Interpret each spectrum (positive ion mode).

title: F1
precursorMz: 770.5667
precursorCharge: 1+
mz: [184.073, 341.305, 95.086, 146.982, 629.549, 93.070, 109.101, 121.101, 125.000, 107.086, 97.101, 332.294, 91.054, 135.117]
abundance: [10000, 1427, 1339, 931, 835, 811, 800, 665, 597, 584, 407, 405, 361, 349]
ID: Best ion formula, uncertain: C43H81NO8P+. Likely class: Glycerophospholipids. A better scan would help confirm this. Confidence 0.89. Eluted at 58.1 min.
Fragment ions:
93.070 C7H9+
95.086 C7H11+
97.101 C7H13+
107.086 C8H11+
109.101 C8H13+
121.101 C9H13+
125.000 C2H6O4P+
184.073 C5H15NO4P+
332.294 C22H38NO+
341.305 C21H41O3+
629.549 C41H73O4+ (C2H8NO4P lost)

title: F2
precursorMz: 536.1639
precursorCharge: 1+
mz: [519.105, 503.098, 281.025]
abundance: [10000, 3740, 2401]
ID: Likely siloxane background ion. A better scan would help confirm this. Confidence 0.93. Eluted at 55.1 min.

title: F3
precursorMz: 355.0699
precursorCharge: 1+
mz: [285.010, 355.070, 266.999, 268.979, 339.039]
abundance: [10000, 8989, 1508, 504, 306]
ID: Likely siloxane background ion. Confidence 0.95. Eluted at 57.6 min.

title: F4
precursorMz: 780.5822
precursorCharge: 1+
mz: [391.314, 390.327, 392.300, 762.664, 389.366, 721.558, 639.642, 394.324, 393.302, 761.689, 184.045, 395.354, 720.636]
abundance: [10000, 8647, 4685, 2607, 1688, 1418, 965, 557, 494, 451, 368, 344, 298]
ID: Best ion formula, uncertain: C45H81NO7P+. What was isolated is the M+2 isotope of that ion. Confidence 0.65. Eluted at 57.2 min.

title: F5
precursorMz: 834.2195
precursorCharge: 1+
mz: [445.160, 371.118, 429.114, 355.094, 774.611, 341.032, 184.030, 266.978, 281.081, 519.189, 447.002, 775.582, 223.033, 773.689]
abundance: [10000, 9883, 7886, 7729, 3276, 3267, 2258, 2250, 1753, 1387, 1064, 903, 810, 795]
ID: Likely siloxane background ion. A better scan would help confirm this. Confidence 0.93. Eluted at 55.0 min.

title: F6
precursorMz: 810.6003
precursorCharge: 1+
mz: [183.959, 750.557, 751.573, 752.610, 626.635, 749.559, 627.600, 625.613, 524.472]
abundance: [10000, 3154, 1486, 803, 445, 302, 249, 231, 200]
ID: Best ion formula, uncertain: C46H85NO8P+. A better scan would help confirm this. Some main peaks are unassigned, so the spectrum may be mixed. Eluted at 57.8 min.

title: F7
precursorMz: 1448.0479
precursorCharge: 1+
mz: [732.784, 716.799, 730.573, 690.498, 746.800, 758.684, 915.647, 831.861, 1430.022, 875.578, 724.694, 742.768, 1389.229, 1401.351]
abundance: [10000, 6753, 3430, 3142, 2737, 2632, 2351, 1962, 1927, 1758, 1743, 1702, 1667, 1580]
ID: Best ion formula, uncertain: C82H149N2O14P2+. Another ion of the same compound would help confirm this. Some main peaks are unassigned, so the spectrum may be mixed. Eluted at 54.4 min.

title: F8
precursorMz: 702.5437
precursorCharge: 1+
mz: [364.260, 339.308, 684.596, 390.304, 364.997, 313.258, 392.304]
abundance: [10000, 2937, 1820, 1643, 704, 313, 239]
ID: Best ion formula, uncertain: C39H77NO7P+. Eluted at 58.1 min.

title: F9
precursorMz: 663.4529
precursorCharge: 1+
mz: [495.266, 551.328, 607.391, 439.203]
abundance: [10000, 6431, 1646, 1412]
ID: [M+H]+ of C42H63O4P, probably Tris(2,4-di-tert-butylphenyl)phosphate, CC(C)(C)c1ccc(OP(=O)(Oc2ccc(C(C)(C)C)cc2C(C)(C)C)Oc2ccc(C(C)(C)C)cc2C(C)(C)C)c(C(C)(C)C)c1. Likely class: Organic phosphoric acids and derivatives. Confidence 0.80. Eluted at 57.6 min.
Fragment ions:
439.203 C26H32O4P+
495.266 C30H40O4P+ (C12H24 lost)
551.328 C34H48O4P+ (C8H16 lost)
607.391 C38H56O4P+ (C4H8 lost)
Possible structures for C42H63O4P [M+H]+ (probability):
Tris(2,4-di-tert-butylphenyl)phosphate, CC(C)(C)c1ccc(OP(=O)(Oc2ccc(C(C)(C)C)cc2C(C)(C)C)Oc2ccc(C(C)(C)C)cc2C(C)(C)C)c(C(C)(C)C)c1: 80%
tris(3,5-ditert-butylphenyl) phosphate, CC(C)(C)c1cc(OP(=O)(Oc2cc(C(C)(C)C)cc(C(C)(C)C)c2)Oc2cc(C(C)(C)C)cc(C(C)(C)C)c2)cc(C(C)(C)C)c1: 4%
not listed: 16%

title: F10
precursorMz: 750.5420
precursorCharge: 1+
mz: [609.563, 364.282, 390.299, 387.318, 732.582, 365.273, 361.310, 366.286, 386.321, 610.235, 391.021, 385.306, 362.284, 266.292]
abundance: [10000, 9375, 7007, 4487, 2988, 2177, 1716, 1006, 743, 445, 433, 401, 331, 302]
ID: The ion is C43H77NO7P+. Likely class: Glycerophospholipids. A better scan would help confirm this. Confidence 0.96. Eluted at 54.6 min.
Fragment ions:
361.310 C24H41O2+
365.273 C25H35NO+•
390.299 C24H40NO3+
609.563 C42H73O2+ (CH4NO5P lost)

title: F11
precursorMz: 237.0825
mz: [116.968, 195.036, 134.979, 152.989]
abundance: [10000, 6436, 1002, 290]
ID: Reads as calcium adduct ion (CaC8H21O3S+). Confidence 0.93. Eluted at 55.1 min.

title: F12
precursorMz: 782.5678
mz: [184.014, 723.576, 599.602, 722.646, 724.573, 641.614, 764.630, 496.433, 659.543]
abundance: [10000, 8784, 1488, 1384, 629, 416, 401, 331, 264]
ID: Probably PC 34:1, C42H82NO8P, as [M+Na]+. A better scan would help confirm this. Confidence 0.86. Eluted at 55.2 min.
Fragment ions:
184.014 C5H8NNaO3P+
599.602 C41H77NO+•

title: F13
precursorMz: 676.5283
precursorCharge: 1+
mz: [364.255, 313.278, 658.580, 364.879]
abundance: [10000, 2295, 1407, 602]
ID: The ion is C37H75NO7P+. Eluted at 56.9 min.

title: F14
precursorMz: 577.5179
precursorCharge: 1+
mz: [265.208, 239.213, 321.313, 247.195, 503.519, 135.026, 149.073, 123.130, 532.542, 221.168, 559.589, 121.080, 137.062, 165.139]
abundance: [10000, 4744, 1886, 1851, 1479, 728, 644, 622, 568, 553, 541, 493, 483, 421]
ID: The ion is C37H69O4+. A better scan would help confirm this. Eluted at 55.5 min.

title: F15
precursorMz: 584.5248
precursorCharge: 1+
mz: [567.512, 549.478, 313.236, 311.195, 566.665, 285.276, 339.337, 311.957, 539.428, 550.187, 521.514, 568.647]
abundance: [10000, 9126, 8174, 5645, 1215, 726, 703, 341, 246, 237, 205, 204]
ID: The ion is C35H70NO5+. Eluted at 57.7 min.

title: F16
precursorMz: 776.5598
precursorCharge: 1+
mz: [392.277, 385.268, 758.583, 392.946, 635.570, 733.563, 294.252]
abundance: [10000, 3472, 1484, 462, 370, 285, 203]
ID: The ion is C45H79NO7P+. A better scan would help confirm this. Eluted at 57.4 min.

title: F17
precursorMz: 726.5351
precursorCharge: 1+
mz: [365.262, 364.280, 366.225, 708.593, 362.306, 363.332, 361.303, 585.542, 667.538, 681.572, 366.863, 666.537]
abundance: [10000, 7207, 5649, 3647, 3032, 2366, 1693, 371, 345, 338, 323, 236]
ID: Best ion formula, uncertain: C41H75NO7P+. What was isolated is the M+2 isotope of that ion. Eluted at 54.3 min.

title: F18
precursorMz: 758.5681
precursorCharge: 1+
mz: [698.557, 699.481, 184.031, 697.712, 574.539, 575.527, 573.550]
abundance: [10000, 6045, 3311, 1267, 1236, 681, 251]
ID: The ion is C42H81NO8P+. Eluted at 55.0 min.

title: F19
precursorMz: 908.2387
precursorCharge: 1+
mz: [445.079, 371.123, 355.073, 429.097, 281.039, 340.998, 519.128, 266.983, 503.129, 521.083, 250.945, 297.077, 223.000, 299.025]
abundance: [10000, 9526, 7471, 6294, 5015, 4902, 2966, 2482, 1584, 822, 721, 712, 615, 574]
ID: Likely siloxane background ion. A better scan would help confirm this. Confidence 0.93. Eluted at 58.2 min.

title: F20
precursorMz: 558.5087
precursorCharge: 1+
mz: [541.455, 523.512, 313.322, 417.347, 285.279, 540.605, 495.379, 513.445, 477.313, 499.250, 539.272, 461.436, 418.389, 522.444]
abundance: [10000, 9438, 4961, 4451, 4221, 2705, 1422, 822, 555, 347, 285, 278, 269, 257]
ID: Best ion formula, uncertain: C33H68NO5+. Some main peaks are unassigned, so the spectrum may be mixed. Eluted at 57.3 min.

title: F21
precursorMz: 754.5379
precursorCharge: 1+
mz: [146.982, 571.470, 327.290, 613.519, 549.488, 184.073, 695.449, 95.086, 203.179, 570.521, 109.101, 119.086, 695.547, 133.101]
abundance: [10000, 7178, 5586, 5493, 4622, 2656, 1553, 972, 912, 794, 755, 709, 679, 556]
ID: The ion is C42H77NO8P+. Eluted at 54.4 min.

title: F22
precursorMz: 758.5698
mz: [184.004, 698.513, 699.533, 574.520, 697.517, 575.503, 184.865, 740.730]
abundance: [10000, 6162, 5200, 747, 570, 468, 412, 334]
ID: Probably PC 34:2, C42H80NO8P, as [M+H]+. Confidence 0.77. Eluted at 56.3 min.
Fragment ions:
574.520 C37H68NO3+ (C5H13O5P lost)
575.503 C37H67O4+ (C5H14NO4P lost)
697.517 C40H74O7P+ (C2H7NO lost)
698.513 C39H73NO7P+ (C3H8O lost)
699.533 C40H76O7P+ (C2H5NO lost)

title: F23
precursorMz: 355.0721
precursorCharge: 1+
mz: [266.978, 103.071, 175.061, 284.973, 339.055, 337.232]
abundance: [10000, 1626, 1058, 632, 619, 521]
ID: Likely inorganic or metal-containing ion. Confidence 0.80. Eluted at 55.7 min.

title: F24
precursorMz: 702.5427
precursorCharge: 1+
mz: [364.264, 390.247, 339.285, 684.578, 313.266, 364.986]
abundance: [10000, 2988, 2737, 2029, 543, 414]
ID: The ion is C39H77NO7P+. Likely class: Glycerophospholipids. A better scan would help confirm this. Confidence 0.95. Eluted at 57.1 min.
Fragment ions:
364.264 C25H34NO+

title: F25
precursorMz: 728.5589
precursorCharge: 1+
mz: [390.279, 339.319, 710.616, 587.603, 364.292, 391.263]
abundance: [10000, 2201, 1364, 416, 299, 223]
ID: Probably PE 36:1, C41H80NO8P, as [M+H-H2O]+. Confidence 0.72. Eluted at 57.5 min.
Fragment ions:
390.279 C27H36NO+

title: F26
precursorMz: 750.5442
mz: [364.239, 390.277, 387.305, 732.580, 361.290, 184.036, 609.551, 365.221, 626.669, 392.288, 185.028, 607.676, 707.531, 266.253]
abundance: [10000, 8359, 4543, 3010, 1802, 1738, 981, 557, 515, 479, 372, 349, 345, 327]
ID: Probably PE 38:4, C43H78NO8P, as [M+H-H2O]+. Confidence 0.73. Eluted at 56.7 min.
Fragment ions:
361.290 C27H37+
387.305 C29H39+
390.277 C20H41NO4P+

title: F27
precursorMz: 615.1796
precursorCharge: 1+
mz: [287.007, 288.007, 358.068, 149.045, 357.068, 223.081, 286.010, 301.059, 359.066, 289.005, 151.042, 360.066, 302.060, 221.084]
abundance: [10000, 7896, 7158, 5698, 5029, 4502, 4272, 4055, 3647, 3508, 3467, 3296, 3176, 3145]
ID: Candidate ion formulas, none certain: C27H32N2NaO13+ 0.26. Eluted at 57.6 min.

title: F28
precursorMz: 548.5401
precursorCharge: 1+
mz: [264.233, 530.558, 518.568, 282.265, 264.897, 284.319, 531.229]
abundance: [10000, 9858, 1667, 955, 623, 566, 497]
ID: The ion is C36H70NO2+. A better scan would help confirm this. Some main peaks are unassigned, so the spectrum may be mixed. Eluted at 57.9 min.

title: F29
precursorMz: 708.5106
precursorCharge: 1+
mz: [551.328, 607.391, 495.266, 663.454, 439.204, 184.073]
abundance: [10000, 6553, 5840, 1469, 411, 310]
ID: Precursor loses C2H7N to 663.454. Candidate ion formulas, none certain: C44H71NO4P+ 0.10. Eluted at 57.6 min.

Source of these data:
Organism or sample type: Mus musculus
Instrument: LTQ Orbitrap Velos Pro
Method: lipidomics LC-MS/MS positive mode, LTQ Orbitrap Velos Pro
Treatment: mock inoculation (PBS)
Material: lung
Time: 7 days
Title: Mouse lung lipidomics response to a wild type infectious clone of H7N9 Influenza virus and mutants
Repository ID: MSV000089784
